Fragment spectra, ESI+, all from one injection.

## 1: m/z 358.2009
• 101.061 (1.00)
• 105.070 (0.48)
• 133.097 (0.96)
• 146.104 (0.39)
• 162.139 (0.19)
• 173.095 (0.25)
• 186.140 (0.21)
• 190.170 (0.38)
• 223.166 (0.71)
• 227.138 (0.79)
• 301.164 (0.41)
Small ions: 133.097 C5H13N2O2+, 105.070 C8H9+. tR 2.6 min.

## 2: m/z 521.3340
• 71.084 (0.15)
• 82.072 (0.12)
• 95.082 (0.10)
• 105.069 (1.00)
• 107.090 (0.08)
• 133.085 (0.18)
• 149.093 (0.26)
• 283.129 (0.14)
Small ions: 105.069 C8H9+. Ranked ion formulas (unconfirmed): C24H50NaO10+ (72% of fragment height). tR 3.0 min.

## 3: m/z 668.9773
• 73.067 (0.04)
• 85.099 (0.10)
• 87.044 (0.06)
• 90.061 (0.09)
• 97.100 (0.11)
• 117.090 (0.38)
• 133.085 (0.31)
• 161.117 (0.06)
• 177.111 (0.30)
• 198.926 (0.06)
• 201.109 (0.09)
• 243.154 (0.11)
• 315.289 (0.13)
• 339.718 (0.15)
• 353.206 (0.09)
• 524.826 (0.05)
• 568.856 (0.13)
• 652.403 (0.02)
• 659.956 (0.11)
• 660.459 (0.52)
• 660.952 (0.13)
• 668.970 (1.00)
Small ions: 161.117 C8H17O3+, 97.100 C7H13+, 87.044 C4H7O2+. tR 3.2 min.

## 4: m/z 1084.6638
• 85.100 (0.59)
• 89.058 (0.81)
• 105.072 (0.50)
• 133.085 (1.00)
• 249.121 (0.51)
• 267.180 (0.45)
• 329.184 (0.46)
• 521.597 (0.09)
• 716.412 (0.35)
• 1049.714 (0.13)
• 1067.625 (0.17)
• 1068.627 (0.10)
Precursor loses NH3 to 1067.625. Small ions: 85.100 C6H13+. tR 3.2 min.

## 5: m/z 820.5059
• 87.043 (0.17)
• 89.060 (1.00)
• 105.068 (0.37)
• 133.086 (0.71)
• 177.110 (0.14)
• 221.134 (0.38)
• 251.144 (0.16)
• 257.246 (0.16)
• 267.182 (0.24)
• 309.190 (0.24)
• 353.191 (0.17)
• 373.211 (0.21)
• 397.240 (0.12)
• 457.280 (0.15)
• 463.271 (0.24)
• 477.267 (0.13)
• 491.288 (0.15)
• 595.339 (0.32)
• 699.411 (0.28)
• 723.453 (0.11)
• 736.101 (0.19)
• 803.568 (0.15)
Small ions: 89.060 C4H9O2+, 87.043 C4H7O2+. tR 3.3 min.

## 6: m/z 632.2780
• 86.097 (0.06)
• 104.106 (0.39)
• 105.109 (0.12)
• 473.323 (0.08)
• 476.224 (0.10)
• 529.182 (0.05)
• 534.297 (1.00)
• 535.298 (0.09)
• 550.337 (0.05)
Precursor loses H3PO4 to 534.297. Small ions: 104.106 C5H14NO+, 86.097 C5H12N+. tR 3.6 min.

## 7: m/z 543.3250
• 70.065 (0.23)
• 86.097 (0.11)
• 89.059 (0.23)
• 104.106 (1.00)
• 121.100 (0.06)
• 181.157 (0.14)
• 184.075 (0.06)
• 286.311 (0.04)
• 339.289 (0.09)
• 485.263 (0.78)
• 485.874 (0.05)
Small ions: 121.100 C9H13+, 104.106 C5H14NO+, 89.059 C4H9O2+, 86.097 C5H12N+, 70.065 C4H8N+. Ranked ion formulas (unconfirmed): C27H48N2O7P+ (87% of fragment height). tR 3.8 min.

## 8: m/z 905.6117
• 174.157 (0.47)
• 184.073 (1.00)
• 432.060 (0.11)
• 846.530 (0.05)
Ion C50H86N2O10P+, likely [M+NH4]+ of C50H82NO10P; structure open. tR 6.1 min.
Fragment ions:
846.530 C47H77NO10P+ (C3H9N lost)
184.073 C5H15NO4P+
Candidates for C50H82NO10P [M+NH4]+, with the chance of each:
CCCCCC=CCC=CCC=CCC=CCCCCCC(=O)OCC(COP(=O)([O-])OCC[N+](C)(C)C)OC(=O)CCCC=CCC1C=CC(=O)C1C=CC(O)CCCCC, p=10%
other, p=90%

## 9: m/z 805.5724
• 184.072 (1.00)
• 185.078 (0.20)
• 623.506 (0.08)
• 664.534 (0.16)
Ion formula probably C42H82N2O10P+. tR 6.6 min.
Fragment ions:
184.072 C5H15NO4P+

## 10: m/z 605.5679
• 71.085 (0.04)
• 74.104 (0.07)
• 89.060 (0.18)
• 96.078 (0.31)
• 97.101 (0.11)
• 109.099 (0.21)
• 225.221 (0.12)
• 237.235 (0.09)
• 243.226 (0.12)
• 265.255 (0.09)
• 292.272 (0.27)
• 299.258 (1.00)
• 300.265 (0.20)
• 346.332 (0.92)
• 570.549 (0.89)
Small ions: 97.101 C7H13+, 89.060 C4H9O2+. Ranked ion formulas (unconfirmed): C38H73N2O3+ (63% of fragment height). tR 6.9 min.

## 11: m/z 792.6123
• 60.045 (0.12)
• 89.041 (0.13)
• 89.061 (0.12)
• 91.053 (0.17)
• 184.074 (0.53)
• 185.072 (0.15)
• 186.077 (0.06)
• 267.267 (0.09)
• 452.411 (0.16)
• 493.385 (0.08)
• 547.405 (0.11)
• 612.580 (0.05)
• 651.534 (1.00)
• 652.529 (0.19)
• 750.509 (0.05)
Small ions: 91.053 C7H7+, 89.061 C4H9O2+, 60.045 C2H6NO+. tR 6.9 min.

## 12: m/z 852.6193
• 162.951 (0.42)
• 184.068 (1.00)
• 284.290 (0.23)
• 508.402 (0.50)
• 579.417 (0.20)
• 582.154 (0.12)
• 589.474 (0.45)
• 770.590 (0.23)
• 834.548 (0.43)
Ion formula probably C48H87NO9P+. tR 6.9 min.

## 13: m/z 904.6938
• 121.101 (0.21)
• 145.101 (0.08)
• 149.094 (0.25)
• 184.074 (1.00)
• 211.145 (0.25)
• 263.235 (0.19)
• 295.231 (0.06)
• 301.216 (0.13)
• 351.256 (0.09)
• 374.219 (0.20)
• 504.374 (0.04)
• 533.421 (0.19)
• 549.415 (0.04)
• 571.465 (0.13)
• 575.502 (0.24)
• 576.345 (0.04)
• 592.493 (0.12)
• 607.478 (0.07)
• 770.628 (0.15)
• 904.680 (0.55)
Small ions: 145.101 C11H13+, 121.101 C9H13+. tR 7.1 min.

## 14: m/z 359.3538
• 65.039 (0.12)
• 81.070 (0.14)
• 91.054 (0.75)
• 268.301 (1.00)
Small ions: 91.054 C7H7+, 81.070 C6H9+, 65.039 C5H5+. tR 12.9 min.

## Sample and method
Instrument: 6560 Q-TOF LC/MS
Study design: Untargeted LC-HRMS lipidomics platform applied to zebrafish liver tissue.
Preparation in this study: Lipid extraction of zebrafish liver; LC-MS/MS on an Agilent 6560 ion mobility Q-TOF, MS2 acquisition of pooled QC samples.
Run type: pooled QC
Study: Lipidomics of zebrafish liver tissues
Repository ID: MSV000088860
